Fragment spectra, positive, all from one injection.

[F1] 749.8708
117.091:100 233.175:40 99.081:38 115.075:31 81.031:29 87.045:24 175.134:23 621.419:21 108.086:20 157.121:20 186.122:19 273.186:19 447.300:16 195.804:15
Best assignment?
By mass alone: 87.045 C4H7O2+. Formula: undetermined. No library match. Retention 9.5 min.

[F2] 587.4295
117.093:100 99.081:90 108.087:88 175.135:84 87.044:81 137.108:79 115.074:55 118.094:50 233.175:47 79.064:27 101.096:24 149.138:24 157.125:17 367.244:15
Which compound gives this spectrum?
By mass alone: 137.108 C8H13N2+, 117.093 C6H13O2+, 87.044 C4H7O2+. Formula: undetermined. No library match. Retention 9.4 min.

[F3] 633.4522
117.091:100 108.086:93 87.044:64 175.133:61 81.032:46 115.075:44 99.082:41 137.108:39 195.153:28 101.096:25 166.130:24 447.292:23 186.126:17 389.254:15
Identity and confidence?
By mass alone: 137.108 C8H13N2+, 99.082 C6H11O+, 87.044 C4H7O2+. Formula: undetermined. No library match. Retention 9.8 min.

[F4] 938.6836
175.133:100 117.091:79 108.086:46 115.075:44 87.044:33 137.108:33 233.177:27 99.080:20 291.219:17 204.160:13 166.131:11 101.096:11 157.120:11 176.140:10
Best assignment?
By mass alone: 137.108 C8H13N2+, 87.044 C4H7O2+. Formula: undetermined. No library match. Retention 9.8 min.

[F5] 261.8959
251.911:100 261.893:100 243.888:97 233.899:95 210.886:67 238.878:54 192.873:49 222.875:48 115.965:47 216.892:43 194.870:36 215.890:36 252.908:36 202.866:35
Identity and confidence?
Ion formula probably C4H2BrNNaO6+. This scan alone may not settle the call. Much of the strong signal is not assigned to this ion. Retention 9.8 min.

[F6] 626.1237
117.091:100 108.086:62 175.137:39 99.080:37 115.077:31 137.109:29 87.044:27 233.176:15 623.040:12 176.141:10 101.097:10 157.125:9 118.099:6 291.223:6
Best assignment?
By mass alone: 137.109 C8H13N2+, 118.099 C4H12N3O+, 115.077 C6H11O2+, 87.044 C4H7O2+. Formula: undetermined. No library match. Retention 9.9 min.

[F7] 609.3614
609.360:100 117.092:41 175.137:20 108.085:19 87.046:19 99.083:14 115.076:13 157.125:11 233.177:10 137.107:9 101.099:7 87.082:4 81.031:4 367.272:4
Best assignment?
By mass alone: 87.082 C5H11O+. Formula: undetermined. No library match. Retention 9.7 min.

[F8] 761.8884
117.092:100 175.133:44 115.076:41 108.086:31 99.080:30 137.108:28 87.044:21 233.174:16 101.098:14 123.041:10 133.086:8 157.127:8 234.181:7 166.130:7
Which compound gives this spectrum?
By mass alone: 137.108 C8H13N2+, 117.092 C6H13O2+, 101.098 C6H13O+, 87.044 C4H7O2+. Formula: undetermined. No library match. Retention 9.7 min.

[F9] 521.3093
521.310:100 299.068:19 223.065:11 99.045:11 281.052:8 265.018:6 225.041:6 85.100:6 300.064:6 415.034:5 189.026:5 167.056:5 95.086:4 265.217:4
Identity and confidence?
Likely siloxane background ion. This scan alone may not settle the call. (p = 0.92). Retention 9.5 min.

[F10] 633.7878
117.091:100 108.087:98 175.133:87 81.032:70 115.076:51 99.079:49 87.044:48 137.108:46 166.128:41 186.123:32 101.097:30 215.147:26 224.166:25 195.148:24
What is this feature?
By mass alone: 137.108 C8H13N2+, 101.097 C6H13O+, 87.044 C4H7O2+. Formula: undetermined. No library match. Retention 9.8 min.

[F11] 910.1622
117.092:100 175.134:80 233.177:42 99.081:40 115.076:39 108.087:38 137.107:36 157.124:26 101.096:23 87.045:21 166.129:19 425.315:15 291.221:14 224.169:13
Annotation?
By mass alone: 157.124 C9H17O2+, 87.045 C4H7O2+. Formula: undetermined. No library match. Retention 9.6 min.

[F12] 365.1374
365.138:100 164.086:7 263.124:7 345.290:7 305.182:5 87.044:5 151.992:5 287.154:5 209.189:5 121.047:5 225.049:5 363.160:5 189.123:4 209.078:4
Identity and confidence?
Ion formula probably C20H22NaO5+. This scan alone may not settle the call. Retention 9.6 min.

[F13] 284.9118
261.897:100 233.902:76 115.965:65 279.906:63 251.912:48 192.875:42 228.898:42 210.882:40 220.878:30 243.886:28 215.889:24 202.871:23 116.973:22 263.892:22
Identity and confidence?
Likely inorganic or metal-containing ion. This scan alone may not settle the call. (p = 0.77). Retention 9.6 min.

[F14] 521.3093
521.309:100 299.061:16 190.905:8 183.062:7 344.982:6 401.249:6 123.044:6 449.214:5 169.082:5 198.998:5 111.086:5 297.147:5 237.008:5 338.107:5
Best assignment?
Formula: undetermined. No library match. Retention 10.0 min.

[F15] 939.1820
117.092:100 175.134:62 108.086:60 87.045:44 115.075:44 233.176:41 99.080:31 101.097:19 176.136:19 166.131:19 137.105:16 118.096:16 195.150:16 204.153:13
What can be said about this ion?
By mass alone: 117.092 C6H13O2+, 101.097 C6H13O+, 87.045 C4H7O2+. Formula: undetermined. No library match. Retention 9.8 min.

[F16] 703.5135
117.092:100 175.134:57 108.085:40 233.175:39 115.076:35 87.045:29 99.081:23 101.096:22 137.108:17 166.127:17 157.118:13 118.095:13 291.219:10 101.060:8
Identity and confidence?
By mass alone: 137.108 C8H13N2+, 87.045 C4H7O2+. Formula: undetermined. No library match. Retention 9.5 min.

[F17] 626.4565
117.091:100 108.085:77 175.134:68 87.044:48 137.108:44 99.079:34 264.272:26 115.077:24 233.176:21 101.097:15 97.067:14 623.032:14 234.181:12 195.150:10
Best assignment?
By mass alone: 137.108 C8H13N2+, 115.077 C6H11O2+, 101.097 C6H13O+, 87.044 C4H7O2+. Formula: undetermined. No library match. Retention 9.8 min.

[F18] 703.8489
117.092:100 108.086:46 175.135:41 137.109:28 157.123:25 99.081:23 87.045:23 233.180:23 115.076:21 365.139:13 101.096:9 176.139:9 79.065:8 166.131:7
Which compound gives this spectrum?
By mass alone: 137.109 C8H13N2+, 87.045 C4H7O2+. Formula: undetermined. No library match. Retention 9.5 min.

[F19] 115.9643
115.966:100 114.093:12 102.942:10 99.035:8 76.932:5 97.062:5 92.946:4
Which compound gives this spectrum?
Likely inorganic or metal-containing ion. This scan alone may not settle the call. (p = 0.67). Retention 9.4 min.

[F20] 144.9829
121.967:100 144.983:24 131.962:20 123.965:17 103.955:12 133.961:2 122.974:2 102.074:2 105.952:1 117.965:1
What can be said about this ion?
Ion formula probably C5H2N2NaS+. The call may need more than this one scan. Much of the strong signal is not assigned to this ion. Retention 10.0 min.

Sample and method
Sample origin: Homo sapiens
Acquired on: maXis
Run details: material: stool; recent antibiotic use: <1 week; extract: ethanol extraction
Dataset: CMI - UVA Fecal Metabolomics 10.11.2018
